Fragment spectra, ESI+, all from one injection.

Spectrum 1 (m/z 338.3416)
over 25%: 81.071 [C6H9+] 83.086 [C6H11+] 95.086 [C7H11+] 97.102 [C7H13+] 109.102 [C8H13+] 111.117 [C8H15+] 135.117 [C10H15+] 303.304 [C22H39+ loss of H2O + NH3] 321.315 [C22H41O+ loss of NH3] 338.342 [C22H44NO+ precursor] | 5 to 25%: 97.065 [C6H9O+] 100.076 [C5H10NO+] 107.086 [C8H11+] 111.081 [C7H11O+] 114.092 [C6H12NO+] 121.101 [C9H13+] 123.117 [C9H15+] 149.133 [C11H17+ loss of C11H27NO]
-> Likely formula C22H43NO ([M+H]+, ion C22H44NO+). Estimated probability 0.97. Eluted at 373 s.

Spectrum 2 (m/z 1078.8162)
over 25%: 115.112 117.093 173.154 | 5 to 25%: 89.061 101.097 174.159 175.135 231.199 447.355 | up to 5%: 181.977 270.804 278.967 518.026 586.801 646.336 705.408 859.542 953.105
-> Low-mass fragments fit 173.154 C10H21O2+, 115.112 C7H15O+. Formula: undetermined. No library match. Eluted at 375 s.

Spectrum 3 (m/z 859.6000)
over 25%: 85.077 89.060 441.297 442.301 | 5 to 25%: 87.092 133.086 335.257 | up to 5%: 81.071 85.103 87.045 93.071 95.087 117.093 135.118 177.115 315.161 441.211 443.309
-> Low-mass fragments fit 133.086 C6H13O3+, 89.060 C4H9O2+, 87.092 C4H11N2+, 85.077 C4H9N2+. Formula: undetermined. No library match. Eluted at 375 s.

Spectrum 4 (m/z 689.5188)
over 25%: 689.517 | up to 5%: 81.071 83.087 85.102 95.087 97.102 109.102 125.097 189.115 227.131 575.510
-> Tentative composition C38H73O10+. This scan alone may not settle the call. Eluted at 377 s.

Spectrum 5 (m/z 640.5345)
over 25%: 89.060 133.086 | 5 to 25%: 85.102 [C6H13+] 87.045 [C4H7O2+] 97.102 [C7H13+] 117.091 [C6H13O2+] 177.112 371.226 623.509 [C34H71O9+ loss of NH3] | up to 5%: 83.087 90.064 95.087 111.118 134.091 341.347 447.357 511.270 624.529
-> [M+NH4]+ of C34H70O9; a weak lead is CCCCCCCCCCCCCCCCCCOCCOCCOCCOCCOCCOCCOCCOCCO or something close to it. Likely class: Organooxygen compounds. Estimated probability 0.63. Eluted at 378 s.
Candidates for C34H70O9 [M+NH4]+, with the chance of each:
CCCCCCCCCCCCCCCCCCOCCOCCOCCOCCOCCOCCOCCOCCO 63%
none of these 37%

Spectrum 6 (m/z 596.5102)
over 25%: 89.060 133.086 | 5 to 25%: 85.102 [C6H13+] 97.102 [C7H13+] 177.112 221.157 327.201 [C14H31O8+] 579.486 [C32H67O8+ loss of NH3] | up to 5%: 81.071 [C6H9+] 83.086 [C6H11+] 87.045 [C4H7O2+] 95.087 111.117 [C8H15+] 117.091 [C6H13O2+] 134.090 165.091 [C10H13O2+] 341.348 580.493
-> [M+NH4]+ of C32H66O8; a weak lead is CCCCCCCCCCCCCCCCCCOCCOCCOCCOCCOCCOCCOCCO or something close to it. Estimated probability 0.65. Eluted at 378 s.
Candidates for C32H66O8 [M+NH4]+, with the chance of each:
CCCCCCCCCCCCCCCCCCOCCOCCOCCOCCOCCOCCOCCO 65%
none of these 35%

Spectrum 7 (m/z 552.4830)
over 25%: 89.060 133.086 | 5 to 25%: 83.086 [C6H11+] 85.102 [C6H13+] 97.103 177.112 283.175 [C12H27O7+] 535.457 [C30H63O7+ loss of NH3] 536.459 | up to 5%: 87.045 90.064 107.072 111.117 [C8H15+] 117.093 134.091 239.153 341.342 447.354
-> Likely CCCCCCCCCCCCCCCCCCOCCOCCOCCOCCOCCOCCO or a close isomer (C30H62O7, [M+NH4]+). Estimated probability 0.71. Eluted at 378 s.
Candidates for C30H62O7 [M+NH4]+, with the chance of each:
CCCCCCCCCCCCCCCCCCOCCOCCOCCOCCOCCOCCO 71%
none of these 29%

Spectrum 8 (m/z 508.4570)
over 25%: 89.060 133.086 | 5 to 25%: 83.087 85.102 [C6H13+] 90.065 97.102 [C7H13+] 177.112 239.149 [C10H23O6+] 491.430 [C28H59O6+ loss of NH3] 492.434 | up to 5%: 95.087 99.118 107.072 109.102 111.118 134.091 151.099 447.356
-> [M+NH4]+ of C28H58O6; a weak lead is 2-[2-[2-[2-(2-octadecoxyethoxy)ethoxy]ethoxy]ethoxy]ethanol, CCCCCCCCCCCCCCCCCCOCCOCCOCCOCCOCCO or something close to it. Likely class: Organooxygen compounds. Estimated probability 0.59. Eluted at 379 s.
Candidates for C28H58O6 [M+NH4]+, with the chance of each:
2-[2-[2-[2-(2-octadecoxyethoxy)ethoxy]ethoxy]ethoxy]ethanol, CCCCCCCCCCCCCCCCCCOCCOCCOCCOCCOCCO 59%
none of these 41%

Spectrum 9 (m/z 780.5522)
over 25%: 184.073 [C5H15NO4P+] | 5 to 25%: 86.097 [C5H12N+] 125.000 [C2H6O4P+] 146.982 | up to 5%: 81.070 89.061 93.071 95.086 109.101 184.051 185.077 323.259 335.258 575.515 597.485 598.482 721.477 780.549 [C44H79NO8P+ precursor]
-> Likely the lipid PC 36:5 (C44H78NO8P, [M+H]+). Estimated probability 0.82. Eluted at 379 s.

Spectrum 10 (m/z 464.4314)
over 25%: 89.060 133.086 195.123 [C8H19O5+] 447.403 [C26H55O5+ loss of NH3] | 5 to 25%: 83.087 85.102 [C6H13+] 97.103 107.072 149.023 151.098 177.115 447.350 448.408 | up to 5%: 81.071 86.106 90.064 95.087 111.118
-> [M+NH4]+ of C26H54O5; a weak lead is 2-[2-[2-(2-octadecoxyethoxy)ethoxy]ethoxy]ethanol, CCCCCCCCCCCCCCCCCCOCCOCCOCCOCCO or something close to it. Likely class: Organooxygen compounds. Estimated probability 0.68. Eluted at 379 s.
Candidates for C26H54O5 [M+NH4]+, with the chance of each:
2-[2-[2-(2-octadecoxyethoxy)ethoxy]ethoxy]ethanol, CCCCCCCCCCCCCCCCCCOCCOCCOCCOCCO 68%
none of these 32%

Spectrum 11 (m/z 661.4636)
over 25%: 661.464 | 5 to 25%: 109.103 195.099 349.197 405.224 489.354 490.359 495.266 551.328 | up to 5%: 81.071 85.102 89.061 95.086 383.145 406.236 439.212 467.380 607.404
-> Tentative composition C37H66NaO8+. This scan alone may not settle the call. Eluted at 380 s.

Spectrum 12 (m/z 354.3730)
over 25%: 354.372 [C23H48NO+ precursor] | 5 to 25%: 284.295 [C18H38NO+ loss of C5H10] | up to 5%: 81.071 83.087 85.102 87.045 88.077 88.113 95.087 [C7H11+] 97.102 102.092 109.103 123.118 133.087 136.173 214.255 285.303 324.332
-> Tentative composition C23H48NO+. This scan alone may not settle the call. Estimated probability 0.88. Eluted at 381 s.

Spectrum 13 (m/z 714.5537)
over 25%: 262.253 [C18H32N+] | 5 to 25%: 81.070 [C6H9+] 93.070 [C7H9+] 95.086 [C7H11+] 109.101 [C8H13+] 121.101 [C9H13+] 250.253 [C17H32N+] 263.257 280.263 [C18H34NO+] 516.477 [C34H62NO2+ loss of C6H14O7] 517.480 518.493 [C34H64NO2+ loss of C6H12O7] 534.488 [C34H64NO3+ loss of C6H12O6] 573.487 [C37H65O4+ loss of C3H11NO5] 575.503 [C37H67O4+ loss of C3H9NO5] | up to 5%: 94.066 [C6H8N+] 107.086 [C8H11+] 119.086 [C9H11+]
-> A weak lead: HexCer 34:2;O3, C40H75NO9, [M+H]+. Estimated probability 0.58. Eluted at 382 s.

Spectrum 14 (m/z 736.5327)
over 25%: 736.532 [C40H75NNaO9+ precursor] | 5 to 25%: 549.488 597.485 [C37H66NaO4+ loss of C3H9NO5] | up to 5%: 81.071 83.087 85.102 87.045 89.061 95.087 97.102 109.102 117.092 [C6H13O2+] 120.966 123.118 [C9H15+] 134.984 164.008 [C6H5NaO4+•] 482.319 595.481 [C32H67O9+ loss of C8H8NNa]
-> Tentative composition C40H75NNaO9+. This scan alone may not settle the call. Estimated probability 0.69. Eluted at 383 s.

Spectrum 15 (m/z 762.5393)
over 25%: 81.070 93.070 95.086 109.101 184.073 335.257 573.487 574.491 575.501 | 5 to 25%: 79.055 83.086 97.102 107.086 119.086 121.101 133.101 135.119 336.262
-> Low-mass fragments fit 133.101 C10H13+, 121.101 C9H13+, 119.086 C9H11+, 109.101 C8H13+, 107.086 C8H11+, 97.102 C7H13+, 95.086 C7H11+, 93.070 C7H9+, 83.086 C6H11+, 81.070 C6H9+, 79.055 C6H7+. Formula: undetermined. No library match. Eluted at 384 s.

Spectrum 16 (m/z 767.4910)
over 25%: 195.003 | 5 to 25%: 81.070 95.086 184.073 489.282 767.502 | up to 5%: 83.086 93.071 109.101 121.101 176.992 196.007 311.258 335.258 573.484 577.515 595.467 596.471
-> Low-mass fragments fit 95.086 C7H11+, 81.070 C6H9+. Formula: undetermined. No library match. Eluted at 384 s.

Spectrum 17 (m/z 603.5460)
over 25%: 603.543 [C36H72N2NaO3+ precursor] | 5 to 25%: 177.127 [C12H17O+] 207.101 263.164 269.247 [C17H33O2+] | up to 5%: 81.071 [C6H9+] 87.045 [C4H7O2+] 89.061 95.087 109.103 121.066 163.076 [C10H11O2+] 178.133 241.216 [C15H29O2+] 255.236 264.170 270.254 321.146
-> Likely formula C36H72N2O3 ([M+Na]+, ion C36H72N2NaO3+). This ion alone may not settle the call. Estimated probability 0.84. Eluted at 384 s.

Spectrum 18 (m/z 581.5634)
over 25%: 282.279 [C18H36NO+] 325.321 [C20H41N2O+] | 5 to 25%: 88.076 [C4H10NO+] 283.286 326.305 [C20H40NO2+] 343.332 [C20H43N2O2+] 344.335 563.551 [C36H71N2O2+ loss of H2O] 564.552 581.560 [C36H73N2O3+ precursor] | up to 5%: 95.086 109.101 254.248 284.265 310.311 327.306 565.550
-> [M+H]+ of C36H72N2O3; a weak lead is CCCCCCCCCCCCCCCC(=O)NCCN(CCO)C(=O)CCCCCCCCCCCCCCC or something close to it. Likely class: Fatty Acyls. Estimated probability 0.58. Eluted at 385 s.
Candidates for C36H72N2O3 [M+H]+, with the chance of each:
CCCCCCCCCCCCCCCC(=O)NCCN(CCO)C(=O)CCCCCCCCCCCCCCC 58%
none of these 42%

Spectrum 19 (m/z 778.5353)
over 25%: 86.097 [C5H12N+] 146.982 [C2H5NaO4P+] 184.073 | 5 to 25%: 95.087 283.263 [C18H35O2+] 595.470 596.473 597.482 719.464 [C39H69NaO8P+ loss of C3H9N] 720.471 721.476 [C39H71NaO8P+ loss of C3H7N] 778.535 [C42H78NNaO8P+ precursor] | up to 5%: 81.070 [C6H9+] 93.071 109.103 125.001 184.051 573.498
-> The ion is C42H78NNaO8P+. Likely class: Glycerophospholipids. This scan alone may not settle the call. Estimated probability 0.94. Eluted at 389 s.

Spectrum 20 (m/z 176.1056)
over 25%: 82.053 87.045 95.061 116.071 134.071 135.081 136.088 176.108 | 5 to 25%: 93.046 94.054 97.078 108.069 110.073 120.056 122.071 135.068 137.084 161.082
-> Tentative composition C11H14NO+. Eluted at 390 s.

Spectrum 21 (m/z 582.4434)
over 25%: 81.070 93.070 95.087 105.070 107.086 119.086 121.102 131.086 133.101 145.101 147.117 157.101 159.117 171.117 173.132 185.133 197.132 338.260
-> Low-mass fragments fit 173.132 C13H17+, 171.117 C13H15+, 159.117 C12H15+, 157.101 C12H13+, 147.117 C11H15+, 145.101 C11H13+, 133.101 C10H13+, 131.086 C10H11+, 121.102 C9H13+, 119.086 C9H11+, 107.086 C8H11+, 105.070 C8H9+, 93.070 C7H9+, 81.070 C6H9+. Ranked ion formulas (unconfirmed): C37H61NO2P+ 0.10. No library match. Eluted at 390 s.

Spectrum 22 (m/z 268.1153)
over 25%: 87.045 [C4H7O2+ loss of C7H12NNaO3] 101.060 [C5H9O2+ loss of C6H10NNaO3] 172.097 [C8H14NO3+ loss of C3H5NaO2] 186.112 [C9H16NO3+ loss of C2H3NaO2] | 5 to 25%: 98.985 173.102 187.116 268.115 [C11H19NNaO5+ precursor] | up to 5%: 81.071 83.087 85.030 86.061 88.049 102.064 123.118 194.080 208.096 251.203
-> Likely formula C11H19NO5 ([M+Na]+, ion C11H19NNaO5+). Likely class: Carboxylic acids and derivatives. This ion alone may not settle the call. Estimated probability 0.82. Eluted at 392 s.

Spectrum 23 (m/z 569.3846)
over 25%: 569.384 [C30H58NaO6S+ precursor] | up to 5%: 83.087 95.087 109.103 185.119 215.131 311.295 [C20H39O2+] 329.178 [C17H29O4S+] 401.196 [C18H34NaO6S+ loss of C12H24]
-> Likely formula C30H58O6S ([M+Na]+, ion C30H58NaO6S+). This ion alone may not settle the call. Estimated probability 0.77. Eluted at 395 s.

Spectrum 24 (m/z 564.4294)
over 25%: 120.996 [C3H5O3S+] | 5 to 25%: 85.102 [C6H13+] 102.985 [C3H3O2S+] 193.017 [C6H9O5S+] 211.027 [C6H11O6S+] 289.183 | up to 5%: 83.087 97.102 [C7H13+] 111.117 122.000 122.991 139.007 167.182 194.022 379.214 447.355
-> Likely formula C30H58O6S ([M+NH4]+, ion C30H62NO6S+). Estimated probability 0.82. Eluted at 395 s.
Candidates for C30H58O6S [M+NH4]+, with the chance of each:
Propanoic acid, 3,3'-sulfonylbis-, didodecyl ester, CCCCCCCCCCCCOC(=O)CCS(=O)(=O)CCC(=O)OCCCCCCCCCCCC 46%
none of these 54%

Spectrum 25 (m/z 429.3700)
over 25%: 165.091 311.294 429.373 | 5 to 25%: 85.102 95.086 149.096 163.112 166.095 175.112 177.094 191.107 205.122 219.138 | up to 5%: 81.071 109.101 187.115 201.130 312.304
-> Low-mass fragments fit 163.112 C11H15O+, 149.096 C10H13O+, 95.086 C7H11+, 85.102 C6H13+. Ranked ion formulas (unconfirmed): C24H49N2O4+ 0.26. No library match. Eluted at 396 s.

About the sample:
Organism or sample type: Zea mays
Mass spectrometer: Q-Exactive
Run details: health: infected; method: Q-Exactive LC-MS/MS
Title: 3D-Maize I
